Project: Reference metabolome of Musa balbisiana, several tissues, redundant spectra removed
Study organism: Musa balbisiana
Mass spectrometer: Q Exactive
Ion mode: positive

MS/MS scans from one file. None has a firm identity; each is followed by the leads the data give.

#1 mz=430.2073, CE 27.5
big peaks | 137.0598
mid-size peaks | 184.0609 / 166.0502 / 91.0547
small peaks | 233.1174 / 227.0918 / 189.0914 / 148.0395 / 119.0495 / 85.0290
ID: Tentative composition C20H32NO9+. Estimated probability 0.73.
Peak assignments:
  85.0290: C4H5O2+
  91.0547: C7H7+
  119.0495: C8H7O+
  137.0598: C8H9O2+
  166.0502: C8H8NO3+
  184.0609: C8H10NO4+
  189.0914: C12H13O2+
  227.0918: C11H15O5+
  233.1174: C14H17O3+ (loss of C6H15NO6)

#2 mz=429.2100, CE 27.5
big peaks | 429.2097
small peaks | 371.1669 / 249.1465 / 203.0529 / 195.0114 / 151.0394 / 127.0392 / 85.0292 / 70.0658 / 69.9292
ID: Mass differences fit C6H12O6 to 249.1465. Fragments with one fitting formula: 127.0392 C6H7O3+, 85.0292 C4H5O2+, 70.0658 C4H8N+. Possible markers: 70.0658 (proline immonium).

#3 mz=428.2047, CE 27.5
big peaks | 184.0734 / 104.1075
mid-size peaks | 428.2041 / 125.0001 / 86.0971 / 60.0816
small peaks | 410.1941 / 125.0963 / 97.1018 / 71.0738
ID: Likely the lipid LPC 9:1;O2 (C17H34NO9P, [M+H]+). Estimated probability 0.78.
Peak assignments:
  60.0816: C3H10N+
  86.0971: C5H12N+
  97.1018: C7H13+
  104.1075: C5H14NO+
  125.0001: C2H6O4P+
  184.0734: C5H15NO4P+
  410.1941: C17H33NO8P+ (loss of H2O)
  428.2041: C17H35NO9P+ (precursor)

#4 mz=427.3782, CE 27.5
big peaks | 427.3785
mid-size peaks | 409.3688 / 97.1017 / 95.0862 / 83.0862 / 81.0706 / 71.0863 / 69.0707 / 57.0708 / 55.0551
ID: A weak lead: MG 23:0;O, C26H52O5, [M+H-H2O]+. Estimated probability 0.60.
Peak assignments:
  55.0551: C4H7+
  57.0708: C4H9+
  69.0707: C5H9+
  71.0863: C5H11+
  81.0706: C6H9+
  83.0862: C6H11+
  95.0862: C7H11+
  97.1017: C7H13+
  409.3688: C26H49O3+ (loss of H2O)
  427.3785: C26H51O4+ (precursor)

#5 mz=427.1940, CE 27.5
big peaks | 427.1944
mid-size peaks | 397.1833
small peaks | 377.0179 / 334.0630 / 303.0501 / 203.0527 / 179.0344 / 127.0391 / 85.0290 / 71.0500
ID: Tentative composition C19H32NaO9+. Estimated probability 0.83.
Peak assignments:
  71.0500: C4H7O+
  85.0290: C4H5O2+
  127.0391: C6H7O3+
  179.0344: C9H7O4+
  203.0527: C6H12NaO6+
  397.1833: C18H30NaO8+ (loss of CH2O)
  427.1944: C19H32NaO9+ (precursor)

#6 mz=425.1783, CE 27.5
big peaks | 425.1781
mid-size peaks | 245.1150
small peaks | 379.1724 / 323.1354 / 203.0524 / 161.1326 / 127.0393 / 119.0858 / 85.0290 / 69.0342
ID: Mass differences fit C6H12O6 to 245.1150. Fragments with one fitting formula: 161.1326 C12H17+, 127.0393 C6H7O3+, 119.0858 C9H11+, 85.0290 C4H5O2+, 69.0342 C4H5O+.

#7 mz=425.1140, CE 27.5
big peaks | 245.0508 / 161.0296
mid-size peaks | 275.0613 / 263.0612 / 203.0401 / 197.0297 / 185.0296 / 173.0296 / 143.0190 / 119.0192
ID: Mass differences fit C6H10O5 to 263.0612, C6H12O6 to 245.0508.

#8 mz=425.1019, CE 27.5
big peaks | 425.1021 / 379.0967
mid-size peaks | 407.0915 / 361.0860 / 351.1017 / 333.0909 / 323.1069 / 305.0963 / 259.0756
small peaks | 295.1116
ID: C26H17O6+; most likely C26H16O6 as [M+H]+. No structure assigned. Estimated probability 0.82.
Peak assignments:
  259.0756: C18H11O2+ (loss of C8H6O4)
  295.1116: C22H15O+ (loss of C4H2O5)
  305.0963: C23H13O+ (loss of C3H4O5)
  323.1069: C23H15O2+ (loss of C3H2O4)
  333.0909: C24H13O2+ (loss of C2H4O4)
  351.1017: C24H15O3+ (loss of C2H2O3)
  361.0860: C25H13O3+ (loss of CH2O2 + H2O)
  379.0967: C25H15O4+ (loss of CH2O2)
  407.0915: C26H15O5+ (loss of H2O)
  425.1021: C26H17O6+ (precursor)
Candidates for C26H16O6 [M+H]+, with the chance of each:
  O=C1C(=O)C(c2ccc(O)cc2)=c2c(-c3ccc(O)cc3)c(O)oc2=C1c1ccccc1, p=21%
  O=C1C(=O)C(c2ccc(O)cc2)=c2c(-c3ccccc3)c(O)oc2=C1c1ccc(O)cc1, p=11%
  O=COc1cccc(C2=CC(=C3C=CC(=O)C=C3)C=C(c3cccc(C(=O)O)c3)C2=O)c1, p=9%
  other, p=59%

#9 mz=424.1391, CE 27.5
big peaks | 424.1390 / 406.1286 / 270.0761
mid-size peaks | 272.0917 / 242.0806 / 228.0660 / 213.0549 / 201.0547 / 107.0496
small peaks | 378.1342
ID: C23H22NO7+; most likely C23H21NO7 as [M+H]+. No structure assigned. Estimated probability 0.81.
Peak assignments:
  107.0496: C7H7O+
  201.0547: C12H9O3+
  213.0549: C13H9O3+
  228.0660: C13H10NO3+ (loss of C10H12O4)
  270.0761: C15H12NO4+ (loss of C8H10O3)
  272.0917: C15H14NO4+ (loss of C8H8O3)
  378.1342: C22H20NO5+ (loss of CH2O2)
  406.1286: C23H20NO6+ (loss of H2O)
  424.1390: C23H22NO7+ (precursor)

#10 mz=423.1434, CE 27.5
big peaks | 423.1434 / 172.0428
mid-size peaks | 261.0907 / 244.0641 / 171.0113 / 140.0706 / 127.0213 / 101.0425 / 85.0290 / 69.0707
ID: C16H27N2O9S+; most likely C16H26N2O9S as [M+H]+. No structure assigned. Estimated probability 0.88.
Peak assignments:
  69.0707: C5H9+
  85.0290: C4H5O2+
  101.0425: C5H9S+
  127.0213: C6H7OS+
  140.0706: C7H10NO2+
  171.0113: C7H7O3S+
  172.0428: C7H10NO2S+
  244.0641: C10H14NO4S+ (loss of C6H13NO5)
  261.0907: C10H17N2O4S+ (loss of C6H10O5)
  423.1434: C16H27N2O9S+ (precursor)

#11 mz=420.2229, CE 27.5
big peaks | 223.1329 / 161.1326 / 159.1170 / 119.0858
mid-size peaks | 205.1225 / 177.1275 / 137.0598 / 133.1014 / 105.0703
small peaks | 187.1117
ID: C19H34NO9+; most likely C19H30O9 as [M+NH4]+. No structure assigned. Estimated probability 0.87.
Peak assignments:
  105.0703: C8H9+
  119.0858: C9H11+
  133.1014: C10H13+
  137.0598: C8H9O2+
  159.1170: C12H15+
  161.1326: C12H17+
  177.1275: C12H17O+
  187.1117: C13H15O+
  205.1225: C13H17O2+
  223.1329: C13H19O3+ (loss of C6H15NO6)

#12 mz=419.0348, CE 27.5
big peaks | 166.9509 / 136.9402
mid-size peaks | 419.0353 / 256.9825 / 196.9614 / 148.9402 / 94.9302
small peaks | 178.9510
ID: Reads as inorganic or metal-containing ion. Estimated probability 0.80.

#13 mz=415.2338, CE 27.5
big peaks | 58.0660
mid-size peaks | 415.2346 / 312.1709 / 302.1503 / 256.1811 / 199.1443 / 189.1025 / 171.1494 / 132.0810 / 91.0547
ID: Likely Tentoxin, CC(C)CC1NC(=O)C(C)N(C)C(=O)CNC(=O)C(=Cc2ccccc2)N(C)C1=O or a close isomer (C22H30N4O4, [M+H]+). Estimated probability 0.81.
Peak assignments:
  58.0660: C3H8N+
  91.0547: C7H7+
  132.0810: C9H10N+
  171.1494: C9H19N2O+
  189.1025: C11H13N2O+
  199.1443: C10H19N2O2+
  256.1811: C16H22N3+ (loss of C6H9NO4)
  302.1503: C16H20N3O3+ (loss of C6H11NO)
  312.1709: C18H22N3O2+ (loss of C4H9NO2)
  415.2346: C22H31N4O4+ (precursor)
Candidates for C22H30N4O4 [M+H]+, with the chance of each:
  Tentoxin, CC(C)CC1NC(=O)C(C)N(C)C(=O)CNC(=O)C(=Cc2ccccc2)N(C)C1=O, p=81%
  CC(C)CC1NC(=O)C(=Cc2ccccc2)N(C)C(=O)CNC(=O)C(C)N(C)C1=O, p=5%
  other, p=14%

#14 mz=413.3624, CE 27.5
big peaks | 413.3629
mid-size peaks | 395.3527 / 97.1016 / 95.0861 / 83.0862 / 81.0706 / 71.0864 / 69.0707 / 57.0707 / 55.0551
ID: Ion formula C25H49O4+; adduct and structure open. Estimated probability 1.00.
Peak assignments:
  55.0551: C4H7+
  57.0707: C4H9+
  69.0707: C5H9+
  71.0864: C5H11+
  81.0706: C6H9+
  83.0862: C6H11+
  95.0861: C7H11+
  97.1016: C7H13+
  395.3527: C25H47O3+ (loss of H2O)
  413.3629: C25H49O4+ (precursor)

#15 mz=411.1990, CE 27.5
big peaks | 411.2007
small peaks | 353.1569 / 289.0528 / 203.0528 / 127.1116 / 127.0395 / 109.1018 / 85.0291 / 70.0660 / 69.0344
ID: Fragments with one fitting formula: 127.1116 C8H15O+, 127.0395 C6H7O3+, 109.1018 C8H13+, 85.0291 C4H5O2+.

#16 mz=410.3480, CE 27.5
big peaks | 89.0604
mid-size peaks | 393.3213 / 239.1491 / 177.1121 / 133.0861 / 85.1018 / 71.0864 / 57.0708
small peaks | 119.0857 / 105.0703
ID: [M+NH4]+ of C21H44O6; a weak lead is 2-[2-[2-[2-(2-undecoxyethoxy)ethoxy]ethoxy]ethoxy]ethanol, CCCCCCCCCCCOCCOCCOCCOCCOCCO or something close to it. Estimated probability 0.56.
Peak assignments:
  57.0708: C4H9+
  71.0864: C5H11+
  85.1018: C6H13+
  105.0703: C8H9+
  119.0857: C9H11+
  239.1491: C10H23O6+ (loss of C11H25N)
  393.3213: C21H45O6+ (loss of NH3)
Candidates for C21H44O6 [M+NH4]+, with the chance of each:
  2-[2-[2-[2-(2-undecoxyethoxy)ethoxy]ethoxy]ethoxy]ethanol, CCCCCCCCCCCOCCOCCOCCOCCOCCO, p=56%
  CC(C)CCCCCCCCOCCOCCOCCOCCOCCO, p=6%
  CCCCCCCC(C)CCOCCOCCOCCOCCOCCO, p=5%
  CCC(C)CCCCCCCOCCOCCOCCOCCOCCO, p=5%
  other, p=28%

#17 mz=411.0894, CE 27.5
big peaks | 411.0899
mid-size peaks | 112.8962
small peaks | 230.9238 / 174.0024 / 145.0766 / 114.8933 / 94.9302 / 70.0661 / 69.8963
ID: Reads as inorganic or metal-containing ion. Estimated probability 0.65.

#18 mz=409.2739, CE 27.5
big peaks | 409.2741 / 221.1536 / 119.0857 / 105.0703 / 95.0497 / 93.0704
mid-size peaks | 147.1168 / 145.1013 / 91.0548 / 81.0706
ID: C27H37O3+; most likely C27H36O3 as [M+H]+. No structure assigned. Estimated probability 0.81.
Peak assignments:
  81.0706: C6H9+
  91.0548: C7H7+
  93.0704: C7H9+
  95.0497: C6H7O+
  105.0703: C8H9+
  119.0857: C9H11+
  145.1013: C11H13+
  147.1168: C11H15+
  221.1536: C14H21O2+ (loss of C13H16O)
  409.2741: C27H37O3+ (precursor)
Candidates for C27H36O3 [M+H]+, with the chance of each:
  Apo-10'-violaxanthal, CC(C=CC=O)=CC=CC=C(C)C=CC=C(C)C=CC12OC1(C)CC(O)CC2(C)C, p=23%
  CC(C=CC=O)=CC=CC=C(C)C=CC=C(C)C1C=C2C(C)(C)CC(O)CC2(C)O1 (in silico), p=5%
  CC(=O)CCCC(C)(C)C(=O)C=CC(C)=CC=CC(C)=CC=CC=C(C)C=CC=O, p=3%
  other, p=69%

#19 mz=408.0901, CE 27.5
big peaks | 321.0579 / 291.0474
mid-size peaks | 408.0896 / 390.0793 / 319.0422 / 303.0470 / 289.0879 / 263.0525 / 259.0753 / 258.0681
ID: C22H18NO5S+; most likely C22H17NO5S as [M+H]+. No structure assigned. Estimated probability 0.87.
Peak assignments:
  258.0681: C18H10O2+•
  259.0753: C18H11O2+ (loss of C4H7NO3S)
  263.0525: C17H11OS+ (loss of C5H7NO4)
  291.0474: C18H11O2S+ (loss of C4H7NO3)
  319.0422: C19H11O3S+ (loss of C3H7NO2)
  321.0579: C19H13O3S+ (loss of C3H5NO2)
  390.0793: C22H16NO4S+ (loss of H2O)
  408.0896: C22H18NO5S+ (precursor)
Candidates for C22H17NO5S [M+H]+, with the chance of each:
  O=C(NCCO)c1cc(-c2ccc(C=C3Sc4ccccc4C3=O)o2)ccc1O, p=21%
  other, p=79%

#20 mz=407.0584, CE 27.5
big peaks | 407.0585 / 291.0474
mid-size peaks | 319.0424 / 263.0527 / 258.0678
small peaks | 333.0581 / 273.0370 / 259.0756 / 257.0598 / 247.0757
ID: Formula candidates: C22H15O6S+ (score 0.87, explains 94%). Under C22H15O6S+: peaks explained: 333.0581 C20H13O3S+, 319.0424 C19H11O3S+, 291.0474 C18H11O2S+, 263.0527 C17H11OS+, 259.0756 C18H11O2+, 247.0757 C17H11O2+.

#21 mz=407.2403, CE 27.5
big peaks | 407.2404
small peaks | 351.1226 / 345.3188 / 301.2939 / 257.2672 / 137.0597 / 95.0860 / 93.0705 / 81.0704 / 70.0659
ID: Fragments with one fitting formula: 95.0860 C7H11+, 93.0705 C7H9+, 81.0704 C6H9+, 70.0659 C4H8N+. Possible markers: 70.0659 (proline immonium).

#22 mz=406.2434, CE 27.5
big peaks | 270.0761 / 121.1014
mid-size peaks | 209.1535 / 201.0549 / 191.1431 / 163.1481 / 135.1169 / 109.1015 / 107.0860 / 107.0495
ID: C19H36NO8+; most likely C19H32O8 as [M+NH4]+. No structure assigned. Estimated probability 0.99.
Peak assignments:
  107.0495: C7H7O+
  107.0860: C8H11+
  109.1015: C8H13+
  121.1014: C9H13+
  135.1169: C10H15+
  163.1481: C12H19+
  191.1431: C13H19O+
  201.0549: C12H9O3+
  209.1535: C13H21O2+ (loss of C6H15NO6)

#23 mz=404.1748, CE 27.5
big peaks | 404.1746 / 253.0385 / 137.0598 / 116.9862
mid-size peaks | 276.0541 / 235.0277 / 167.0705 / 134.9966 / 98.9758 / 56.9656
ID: No confident match or formula.

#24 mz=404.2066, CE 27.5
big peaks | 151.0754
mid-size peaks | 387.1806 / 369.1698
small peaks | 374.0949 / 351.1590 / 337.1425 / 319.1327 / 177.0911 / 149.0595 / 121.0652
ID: Tentatively Arctigenin methyl ether, COc1ccc(CC2COC(=O)C2Cc2ccc(OC)c(OC)c2)cc1OC (C22H26O6, [M+NH4]+). Estimated probability 0.64.
Peak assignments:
  151.0754: C9H11O2+
  177.0911: C11H13O2+
  319.1327: C21H19O3+ (loss of CH11NO3)
  351.1590: C22H23O4+ (loss of 2 H2O + NH3)
  369.1698: C22H25O5+ (loss of H2O + NH3)
  387.1806: C22H27O6+ (loss of NH3)
Candidates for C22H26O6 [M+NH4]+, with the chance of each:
  Arctigenin methyl ether, COc1ccc(CC2COC(=O)C2Cc2ccc(OC)c(OC)c2)cc1OC, p=64%
  CCOc1cc(CC2C(=O)OCC2Cc2ccc(OC)c(OC)c2)ccc1O, p=5%
  other, p=31%

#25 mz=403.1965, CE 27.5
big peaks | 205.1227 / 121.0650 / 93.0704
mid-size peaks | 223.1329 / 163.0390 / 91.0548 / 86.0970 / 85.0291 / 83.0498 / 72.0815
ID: Mass differences fit C6H12O6 to 223.1329. Fragments with one fitting formula: 121.0650 C8H9O+, 93.0704 C7H9+, 91.0548 C7H7+, 86.0970 C5H12N+, 85.0291 C4H5O2+, 83.0498 C5H7O+, 72.0815 C4H10N+. Possible markers: 91.0548 (benzyl or tropylium), 86.0970 (leucine or isoleucine immonium).

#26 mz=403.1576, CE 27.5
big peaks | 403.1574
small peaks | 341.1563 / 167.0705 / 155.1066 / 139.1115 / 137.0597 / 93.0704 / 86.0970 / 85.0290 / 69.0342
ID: Fragments with one fitting formula: 155.1066 C9H15O2+, 93.0704 C7H9+, 86.0970 C5H12N+, 85.0290 C4H5O2+, 69.0342 C4H5O+. Possible markers: 86.0970 (leucine or isoleucine immonium).

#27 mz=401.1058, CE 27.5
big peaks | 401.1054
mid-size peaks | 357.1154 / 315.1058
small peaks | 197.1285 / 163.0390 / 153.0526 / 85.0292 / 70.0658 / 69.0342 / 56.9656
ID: Mass differences fit C3H2O3 to 315.1058. Fragments with one fitting formula: 85.0292 C4H5O2+, 70.0658 C4H8N+, 69.0342 C4H5O+. Possible markers: 70.0658 (proline immonium).

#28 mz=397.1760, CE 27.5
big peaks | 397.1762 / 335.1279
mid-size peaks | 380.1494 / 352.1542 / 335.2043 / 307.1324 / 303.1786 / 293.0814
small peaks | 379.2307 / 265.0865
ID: Mass differences fit NH3 to 380.1494, CH3NO to 352.1542.

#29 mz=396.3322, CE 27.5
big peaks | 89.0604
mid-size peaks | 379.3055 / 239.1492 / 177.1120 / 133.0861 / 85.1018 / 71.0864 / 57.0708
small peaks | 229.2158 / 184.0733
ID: [M+NH4]+ of C20H42O6; a weak lead is 2-[2-[2-[2-(2-decoxyethoxy)ethoxy]ethoxy]ethoxy]ethanol, CCCCCCCCCCOCCOCCOCCOCCOCCO or something close to it. Estimated probability 0.52.
Peak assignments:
  57.0708: C4H9+
  71.0864: C5H11+
  85.1018: C6H13+
  89.0604: C4H9O2+
  133.0861: C6H13O3+
  177.1120: C8H17O4+
  239.1492: C10H23O6+ (loss of C10H23N)
  379.3055: C20H43O6+ (loss of NH3)
Candidates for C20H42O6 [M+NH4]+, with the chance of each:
  2-[2-[2-[2-(2-decoxyethoxy)ethoxy]ethoxy]ethoxy]ethanol, CCCCCCCCCCOCCOCCOCCOCCOCCO, p=52%
  CCCCC(C)CCCCOCCOCCOCCOCCOCCO, p=6%
  CCCCCCC(C)CCOCCOCCOCCOCCOCCO, p=5%
  CC(C)CCCCCCCOCCOCCOCCOCCOCCO, p=4%
  CCCCCC(C)CCCOCCOCCOCCOCCOCCO, p=4%
  other, p=29%

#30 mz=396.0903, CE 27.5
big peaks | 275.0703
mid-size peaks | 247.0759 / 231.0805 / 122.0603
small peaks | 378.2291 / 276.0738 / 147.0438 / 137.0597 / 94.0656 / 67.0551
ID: Formula candidates: C21H18NO5S+ (score 0.38, explains 68%). Fragments with one fitting formula: 122.0603 C7H8NO+, 94.0656 C6H8N+.

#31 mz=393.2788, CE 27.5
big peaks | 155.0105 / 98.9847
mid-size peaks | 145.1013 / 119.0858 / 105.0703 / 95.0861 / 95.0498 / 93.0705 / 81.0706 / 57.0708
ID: Fragments with one fitting formula: 145.1013 C11H13+, 119.0858 C9H11+, 105.0703 C8H9+, 95.0861 C7H11+, 95.0498 C6H7O+, 93.0705 C7H9+, 81.0706 C6H9+.

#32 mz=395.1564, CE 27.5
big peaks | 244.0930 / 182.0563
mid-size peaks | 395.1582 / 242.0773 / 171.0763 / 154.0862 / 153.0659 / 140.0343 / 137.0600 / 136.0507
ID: Formula candidates: C17H23N4O7+ (score 0.50, explains 89%). Fragments with one fitting formula: 171.0763 C7H11N2O3+, 154.0862 C8H12NO2+, 153.0659 C7H9N2O2+, 140.0343 C6H6NO3+.

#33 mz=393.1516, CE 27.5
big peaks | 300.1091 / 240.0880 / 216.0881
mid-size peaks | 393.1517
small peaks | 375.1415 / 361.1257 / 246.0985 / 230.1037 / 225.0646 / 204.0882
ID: Tentatively COC(=O)NC(C(=O)OC)C(O)Cc1c(C)nc2n(C)c3nc[nH]c3c(=O)n12 (C16H20N6O6, [M+H]+). Estimated probability 0.66.
Peak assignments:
  204.0882: C9H10N5O+ (loss of C7H11NO5)
  300.1091: C14H14N5O3+ (loss of C2H7NO3)
  361.1257: C15H17N6O5+ (loss of CH4O)
  375.1415: C16H19N6O5+ (loss of H2O)
  393.1517: C16H21N6O6+ (precursor)
Candidates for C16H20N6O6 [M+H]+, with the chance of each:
  COC(=O)NC(C(=O)OC)C(O)Cc1c(C)nc2n(C)c3nc[nH]c3c(=O)n12, p=66%
  COC(=O)NC(CC(O)c1c(C)nc2n(C)c3nc[nH]c3c(=O)n12)C(=O)OC (in silico), p=3%
  other, p=31%

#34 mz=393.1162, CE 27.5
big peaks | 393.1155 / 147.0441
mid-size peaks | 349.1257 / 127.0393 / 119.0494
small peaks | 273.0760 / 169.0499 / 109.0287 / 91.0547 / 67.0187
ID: Fragments with one fitting formula: 127.0393 C6H7O3+, 91.0547 C7H7+.
